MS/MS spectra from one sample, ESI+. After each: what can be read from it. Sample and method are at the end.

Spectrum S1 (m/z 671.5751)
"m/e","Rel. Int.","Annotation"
"81.070","1","C6H9+"
"95.084","2",""
"109.101","1",""
"123.115","1",""
"135.116","1","C10H15+"
"147.116","2","C11H15+"
"149.131","1",""
"161.130","2",""
"187.031","1",""
"191.176","1",""
"205.193","2",""
"257.226","1",""
"303.229","20",""
"304.228","1",""
"329.244","1",""
"369.348","9",""
"370.354","1",""
"671.572","100","precursor"
Best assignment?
A weak lead: CE 18:2, C45H76O2, [M+Na]+.

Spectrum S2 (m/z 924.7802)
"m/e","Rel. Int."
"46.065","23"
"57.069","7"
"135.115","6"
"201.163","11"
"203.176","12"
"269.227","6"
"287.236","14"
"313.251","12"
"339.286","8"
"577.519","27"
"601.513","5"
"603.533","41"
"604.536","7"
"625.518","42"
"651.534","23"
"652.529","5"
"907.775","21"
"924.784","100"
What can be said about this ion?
Fragments with one fitting formula: 57.069 C4H9+, 46.065 C2H8N+. Formula: undetermined. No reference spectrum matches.

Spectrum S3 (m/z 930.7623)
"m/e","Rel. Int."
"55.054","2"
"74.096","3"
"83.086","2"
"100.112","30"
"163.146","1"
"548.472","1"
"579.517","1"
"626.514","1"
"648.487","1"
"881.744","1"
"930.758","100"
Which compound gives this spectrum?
Fragments with one fitting formula: 100.112 C6H14N+, 83.086 C6H11+, 74.096 C4H12N+, 55.054 C4H7+. Formula: undetermined. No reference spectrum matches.

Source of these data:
Species: Homo sapiens
Acquired on: 6545 Q-TOF LC/MS
Title: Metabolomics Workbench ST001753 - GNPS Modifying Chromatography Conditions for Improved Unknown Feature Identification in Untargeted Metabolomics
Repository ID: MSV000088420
